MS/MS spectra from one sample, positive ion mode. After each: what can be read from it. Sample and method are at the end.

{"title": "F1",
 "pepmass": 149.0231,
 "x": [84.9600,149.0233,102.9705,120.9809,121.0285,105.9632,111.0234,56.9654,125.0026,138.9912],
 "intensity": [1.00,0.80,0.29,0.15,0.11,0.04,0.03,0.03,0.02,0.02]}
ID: Ion formula probably C8H5O3+. Possibly formed in the source. Some main peaks are unassigned, so the spectrum may be mixed. Observed at 20.6 min.

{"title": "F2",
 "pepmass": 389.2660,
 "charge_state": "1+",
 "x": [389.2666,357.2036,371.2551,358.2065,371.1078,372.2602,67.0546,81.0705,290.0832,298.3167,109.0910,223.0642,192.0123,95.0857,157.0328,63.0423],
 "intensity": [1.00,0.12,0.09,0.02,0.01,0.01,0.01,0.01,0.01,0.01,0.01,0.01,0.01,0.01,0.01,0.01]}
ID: Mass differences fit H2O to 371.2551. Low-mass fragments fit 95.0857 C7H11+, 81.0705 C6H9+, 67.0546 C5H7+. Observed at 20.5 min.

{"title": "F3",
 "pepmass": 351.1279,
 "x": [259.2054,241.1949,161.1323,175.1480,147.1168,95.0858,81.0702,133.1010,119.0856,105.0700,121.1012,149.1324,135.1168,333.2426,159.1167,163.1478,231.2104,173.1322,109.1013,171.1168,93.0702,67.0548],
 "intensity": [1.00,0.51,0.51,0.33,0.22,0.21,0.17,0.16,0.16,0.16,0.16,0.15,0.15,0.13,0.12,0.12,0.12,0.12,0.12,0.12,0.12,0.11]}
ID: Low-mass fragments fit 171.1168 C13H15+, 161.1323 C12H17+, 159.1167 C12H15+, 149.1324 C11H17+, 147.1168 C11H15+, 135.1168 C10H15+, 133.1010 C10H13+, 121.1012 C9H13+, 119.0856 C9H11+, 109.1013 C8H13+, 105.0700 C8H9+, 95.0858 C7H11+, 93.0702 C7H9+, 81.0702 C6H9+, 67.0548 C5H7+. Observed at 21.0 min.

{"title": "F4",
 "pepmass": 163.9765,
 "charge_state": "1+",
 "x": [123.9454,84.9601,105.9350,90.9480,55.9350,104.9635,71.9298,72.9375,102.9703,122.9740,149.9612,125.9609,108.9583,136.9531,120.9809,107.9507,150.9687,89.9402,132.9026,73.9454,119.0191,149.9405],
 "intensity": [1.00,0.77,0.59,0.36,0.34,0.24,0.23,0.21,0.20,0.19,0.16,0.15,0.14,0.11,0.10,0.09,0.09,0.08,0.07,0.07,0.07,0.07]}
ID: Likely inorganic or metal-containing ion. (p = 0.80). Observed at 20.3 min.

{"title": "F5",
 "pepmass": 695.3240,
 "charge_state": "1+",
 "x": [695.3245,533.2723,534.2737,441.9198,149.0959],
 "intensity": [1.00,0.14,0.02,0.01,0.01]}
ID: Ion formula probably C33H52NaO14+. (p = 0.50). Observed at 20.7 min.
Peak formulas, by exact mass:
- m/z 149.0959 C10H13O+
- m/z 533.2723 C27H42NaO9+
- m/z 695.3245 C33H52NaO14+ precursor

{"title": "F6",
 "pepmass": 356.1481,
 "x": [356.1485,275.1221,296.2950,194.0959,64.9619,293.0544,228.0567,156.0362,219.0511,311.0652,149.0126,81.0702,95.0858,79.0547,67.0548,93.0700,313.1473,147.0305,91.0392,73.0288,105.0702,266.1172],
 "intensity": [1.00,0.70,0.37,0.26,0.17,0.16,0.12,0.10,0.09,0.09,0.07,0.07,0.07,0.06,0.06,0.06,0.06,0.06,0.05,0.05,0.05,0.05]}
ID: Mass differences fit C6H10O5 to 194.0959. Low-mass fragments fit 105.0702 C8H9+, 95.0858 C7H11+, 93.0700 C7H9+, 91.0392 C3H7O3+, 81.0702 C6H9+, 79.0547 C6H7+, 73.0288 C3H5O2+, 67.0548 C5H7+. Observed at 20.7 min.

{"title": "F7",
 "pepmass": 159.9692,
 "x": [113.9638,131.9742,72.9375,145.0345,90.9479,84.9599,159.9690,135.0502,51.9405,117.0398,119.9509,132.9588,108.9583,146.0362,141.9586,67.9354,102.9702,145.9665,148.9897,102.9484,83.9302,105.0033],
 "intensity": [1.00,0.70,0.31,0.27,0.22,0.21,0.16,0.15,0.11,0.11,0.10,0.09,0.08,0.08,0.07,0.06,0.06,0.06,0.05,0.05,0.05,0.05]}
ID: Likely inorganic or metal-containing ion. (p = 0.80). Observed at 20.2 min.

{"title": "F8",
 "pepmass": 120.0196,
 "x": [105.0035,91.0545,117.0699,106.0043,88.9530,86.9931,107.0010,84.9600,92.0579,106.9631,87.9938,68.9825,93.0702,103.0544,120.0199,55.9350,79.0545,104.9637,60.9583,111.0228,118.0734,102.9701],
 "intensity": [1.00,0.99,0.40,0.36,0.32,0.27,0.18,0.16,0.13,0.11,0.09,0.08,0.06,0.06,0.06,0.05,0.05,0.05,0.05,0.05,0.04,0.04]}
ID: No confident match or formula. Observed at 20.4 min.

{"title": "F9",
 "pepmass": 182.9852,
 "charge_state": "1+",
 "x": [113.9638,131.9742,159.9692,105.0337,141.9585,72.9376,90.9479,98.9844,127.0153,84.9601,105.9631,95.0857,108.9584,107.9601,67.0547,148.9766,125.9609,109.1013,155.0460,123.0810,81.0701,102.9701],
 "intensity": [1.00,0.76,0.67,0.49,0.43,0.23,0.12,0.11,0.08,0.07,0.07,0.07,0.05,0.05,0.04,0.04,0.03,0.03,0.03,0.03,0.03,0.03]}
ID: Likely inorganic or metal-containing ion. (p = 0.80). Observed at 20.6 min.

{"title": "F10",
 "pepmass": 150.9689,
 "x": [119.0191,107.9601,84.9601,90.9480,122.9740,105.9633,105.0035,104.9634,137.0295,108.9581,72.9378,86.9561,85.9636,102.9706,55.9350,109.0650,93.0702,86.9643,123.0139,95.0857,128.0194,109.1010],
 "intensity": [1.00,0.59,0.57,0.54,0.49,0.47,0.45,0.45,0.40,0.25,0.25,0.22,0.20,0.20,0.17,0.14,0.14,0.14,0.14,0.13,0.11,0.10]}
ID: Mass differences fit CO to 122.9740, C2H2O to 108.9581, CH2O2 to 104.9634, C2H4O2 to 90.9480. Observed at 20.4 min.

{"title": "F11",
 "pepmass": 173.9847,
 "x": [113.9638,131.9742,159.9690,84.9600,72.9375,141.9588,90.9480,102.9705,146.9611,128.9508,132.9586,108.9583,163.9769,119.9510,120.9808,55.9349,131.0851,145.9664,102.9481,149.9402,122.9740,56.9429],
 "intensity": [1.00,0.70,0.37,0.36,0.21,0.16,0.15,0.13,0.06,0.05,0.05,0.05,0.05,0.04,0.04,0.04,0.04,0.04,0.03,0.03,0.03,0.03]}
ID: Likely inorganic or metal-containing ion. (p = 0.80). Observed at 20.4 min.

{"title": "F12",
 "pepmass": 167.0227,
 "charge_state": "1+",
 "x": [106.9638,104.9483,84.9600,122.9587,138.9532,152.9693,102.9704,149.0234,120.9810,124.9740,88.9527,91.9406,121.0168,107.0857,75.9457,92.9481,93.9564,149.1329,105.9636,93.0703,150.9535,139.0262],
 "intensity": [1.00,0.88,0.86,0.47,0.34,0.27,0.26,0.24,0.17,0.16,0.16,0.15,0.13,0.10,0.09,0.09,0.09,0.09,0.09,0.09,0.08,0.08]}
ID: Likely inorganic or metal-containing ion. (p = 0.80). Observed at 20.5 min.

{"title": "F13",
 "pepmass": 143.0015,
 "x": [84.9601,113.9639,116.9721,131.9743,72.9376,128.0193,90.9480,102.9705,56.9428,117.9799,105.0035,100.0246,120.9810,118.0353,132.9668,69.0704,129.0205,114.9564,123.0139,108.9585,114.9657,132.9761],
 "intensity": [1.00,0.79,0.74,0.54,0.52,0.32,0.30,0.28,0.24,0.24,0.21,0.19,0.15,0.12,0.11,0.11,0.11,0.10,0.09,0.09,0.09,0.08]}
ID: Likely inorganic or metal-containing ion. (p = 0.80). Observed at 20.4 min.

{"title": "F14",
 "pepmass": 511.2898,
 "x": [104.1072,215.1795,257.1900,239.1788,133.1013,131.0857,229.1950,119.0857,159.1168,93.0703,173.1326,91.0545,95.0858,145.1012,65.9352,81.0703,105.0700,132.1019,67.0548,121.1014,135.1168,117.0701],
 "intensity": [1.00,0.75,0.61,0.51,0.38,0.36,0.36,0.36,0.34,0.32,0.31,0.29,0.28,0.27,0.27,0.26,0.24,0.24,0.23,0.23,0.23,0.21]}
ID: Ion formula C27H43O9+; adduct and structure open. (p = 0.98). Observed at 21.1 min.
Peak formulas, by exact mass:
- m/z 67.0548 C5H7+
- m/z 81.0703 C6H9+
- m/z 91.0545 C7H7+
- m/z 93.0703 C7H9+
- m/z 95.0858 C7H11+
- m/z 105.0700 C8H9+
- m/z 117.0701 C9H9+
- m/z 119.0857 C9H11+
- m/z 121.1014 C9H13+
- m/z 131.0857 C10H11+
- m/z 133.1013 C10H13+
- m/z 135.1168 C10H15+
- m/z 145.1012 C11H13+
- m/z 159.1168 C12H15+
- m/z 173.1326 C13H17+
- m/z 215.1795 C16H23+
- m/z 229.1950 C17H25+
- m/z 257.1900 C18H25O+

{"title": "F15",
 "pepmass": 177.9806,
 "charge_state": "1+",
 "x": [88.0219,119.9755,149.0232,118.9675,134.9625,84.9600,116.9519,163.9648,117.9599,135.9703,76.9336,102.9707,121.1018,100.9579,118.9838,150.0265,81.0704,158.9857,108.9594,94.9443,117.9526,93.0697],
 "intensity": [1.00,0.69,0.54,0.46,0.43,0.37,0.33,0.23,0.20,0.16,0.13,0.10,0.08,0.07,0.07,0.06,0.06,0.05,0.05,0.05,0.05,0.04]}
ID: Likely inorganic or metal-containing ion. (p = 0.80). Observed at 20.2 min.

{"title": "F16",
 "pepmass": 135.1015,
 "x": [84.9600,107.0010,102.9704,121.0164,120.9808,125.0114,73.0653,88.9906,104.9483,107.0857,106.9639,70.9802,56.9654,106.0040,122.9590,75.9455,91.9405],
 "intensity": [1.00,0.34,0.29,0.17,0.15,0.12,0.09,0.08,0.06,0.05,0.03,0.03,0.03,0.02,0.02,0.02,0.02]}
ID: Ion formula C6H15O3+; adduct and structure open. Some main peaks are unassigned, so the spectrum may be mixed. Observed at 20.4 min.

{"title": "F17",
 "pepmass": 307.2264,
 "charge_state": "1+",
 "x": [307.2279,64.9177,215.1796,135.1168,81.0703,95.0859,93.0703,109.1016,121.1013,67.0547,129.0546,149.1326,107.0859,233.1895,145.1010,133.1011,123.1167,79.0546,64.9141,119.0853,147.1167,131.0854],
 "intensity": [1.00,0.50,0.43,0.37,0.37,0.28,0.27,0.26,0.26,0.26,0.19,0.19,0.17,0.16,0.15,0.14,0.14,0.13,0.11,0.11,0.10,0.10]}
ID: Ion formula C19H31O3+; adduct and structure open. (p = 1.00). Observed at 20.9 min.
Peak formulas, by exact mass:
- m/z 67.0547 C5H7+
- m/z 79.0546 C6H7+
- m/z 81.0703 C6H9+
- m/z 93.0703 C7H9+
- m/z 95.0859 C7H11+
- m/z 107.0859 C8H11+
- m/z 109.1016 C8H13+
- m/z 119.0853 C9H11+
- m/z 121.1013 C9H13+
- m/z 123.1167 C9H15+
- m/z 129.0546 C6H9O3+
- m/z 131.0854 C10H11+
- m/z 133.1011 C10H13+
- m/z 135.1168 C10H15+
- m/z 145.1010 C11H13+
- m/z 147.1167 C11H15+
- m/z 149.1326 C11H17+
- m/z 215.1796 C16H23+ loss of C3H8O3
- m/z 233.1895 C16H25O+ loss of C3H6O2
- m/z 307.2279 C19H31O3+ precursor

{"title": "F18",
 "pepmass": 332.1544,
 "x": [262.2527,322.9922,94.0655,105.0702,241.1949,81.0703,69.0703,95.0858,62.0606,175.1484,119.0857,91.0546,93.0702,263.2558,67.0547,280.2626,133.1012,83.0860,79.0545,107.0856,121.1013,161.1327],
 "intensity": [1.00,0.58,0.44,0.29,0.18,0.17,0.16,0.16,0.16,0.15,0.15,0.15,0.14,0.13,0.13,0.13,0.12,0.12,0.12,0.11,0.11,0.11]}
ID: Low-mass fragments fit 161.1327 C12H17+, 133.1012 C10H13+, 121.1013 C9H13+, 119.0857 C9H11+, 107.0856 C8H11+, 105.0702 C8H9+, 95.0858 C7H11+, 94.0655 C6H8N+, 93.0702 C7H9+, 91.0546 C7H7+, 83.0860 C6H11+, 81.0703 C6H9+, 79.0545 C6H7+, 69.0703 C5H9+, 67.0547 C5H7+, 62.0606 C2H8NO+. Observed at 21.1 min.

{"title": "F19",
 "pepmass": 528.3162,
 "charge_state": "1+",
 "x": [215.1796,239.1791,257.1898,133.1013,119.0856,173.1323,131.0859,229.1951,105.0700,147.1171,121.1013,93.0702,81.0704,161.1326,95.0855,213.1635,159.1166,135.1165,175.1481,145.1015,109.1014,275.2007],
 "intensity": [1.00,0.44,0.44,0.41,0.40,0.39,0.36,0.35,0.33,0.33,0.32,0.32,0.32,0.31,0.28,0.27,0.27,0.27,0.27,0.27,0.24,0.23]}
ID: Ion formula probably C27H46NO9+. (p = 0.60). Observed at 20.9 min.
Peak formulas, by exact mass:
- m/z 81.0704 C6H9+
- m/z 93.0702 C7H9+
- m/z 95.0855 C7H11+
- m/z 105.0700 C8H9+
- m/z 109.1014 C8H13+
- m/z 119.0856 C9H11+
- m/z 121.1013 C9H13+
- m/z 131.0859 C10H11+
- m/z 133.1013 C10H13+
- m/z 135.1165 C10H15+
- m/z 145.1015 C11H13+
- m/z 147.1171 C11H15+
- m/z 159.1166 C12H15+
- m/z 161.1326 C12H17+
- m/z 173.1323 C13H17+
- m/z 175.1481 C13H19+
- m/z 213.1635 C16H21+
- m/z 215.1796 C16H23+
- m/z 229.1951 C17H25+
- m/z 239.1791 C18H23+
- m/z 257.1898 C18H25O+
- m/z 275.2007 C18H27O2+

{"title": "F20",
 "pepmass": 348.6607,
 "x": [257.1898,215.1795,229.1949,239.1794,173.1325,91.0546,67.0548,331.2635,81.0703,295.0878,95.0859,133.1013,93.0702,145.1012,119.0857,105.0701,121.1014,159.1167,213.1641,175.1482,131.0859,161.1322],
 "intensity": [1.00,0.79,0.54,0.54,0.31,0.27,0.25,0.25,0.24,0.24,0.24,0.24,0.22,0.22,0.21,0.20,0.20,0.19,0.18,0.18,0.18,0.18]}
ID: Low-mass fragments fit 145.1012 C11H13+, 133.1013 C10H13+, 131.0859 C10H11+, 121.1014 C9H13+, 119.0857 C9H11+, 105.0701 C8H9+, 95.0859 C7H11+, 93.0702 C7H9+, 91.0546 C7H7+, 81.0703 C6H9+, 67.0548 C5H7+. Observed at 20.7 min.

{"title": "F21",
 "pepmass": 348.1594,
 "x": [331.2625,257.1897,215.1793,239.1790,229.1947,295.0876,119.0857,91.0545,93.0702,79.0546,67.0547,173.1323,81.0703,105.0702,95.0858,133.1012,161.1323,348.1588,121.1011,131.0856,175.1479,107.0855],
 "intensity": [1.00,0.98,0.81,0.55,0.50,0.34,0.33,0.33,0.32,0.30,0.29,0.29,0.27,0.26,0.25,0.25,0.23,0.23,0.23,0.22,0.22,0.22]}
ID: Low-mass fragments fit 173.1323 C13H17+, 161.1323 C12H17+, 133.1012 C10H13+, 131.0856 C10H11+, 121.1011 C9H13+, 119.0857 C9H11+, 107.0855 C8H11+, 105.0702 C8H9+, 95.0858 C7H11+, 93.0702 C7H9+, 91.0545 C7H7+, 81.0703 C6H9+, 79.0546 C6H7+, 67.0547 C5H7+. Observed at 20.7 min.

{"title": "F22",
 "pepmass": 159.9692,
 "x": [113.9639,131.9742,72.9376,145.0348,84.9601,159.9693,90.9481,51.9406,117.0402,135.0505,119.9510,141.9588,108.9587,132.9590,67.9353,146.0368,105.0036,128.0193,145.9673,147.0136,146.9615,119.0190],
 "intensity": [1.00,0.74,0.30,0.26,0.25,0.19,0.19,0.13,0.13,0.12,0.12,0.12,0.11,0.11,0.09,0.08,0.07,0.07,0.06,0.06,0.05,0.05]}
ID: Likely inorganic or metal-containing ion. (p = 0.80). Observed at 20.5 min.

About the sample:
Species: Pavona decussata
Instrument: ThermoTM Q-ExactiveTM mass spectrometer
Preparation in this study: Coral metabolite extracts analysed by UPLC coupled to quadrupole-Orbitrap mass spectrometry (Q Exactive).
Sample metadata: material: coral
Study: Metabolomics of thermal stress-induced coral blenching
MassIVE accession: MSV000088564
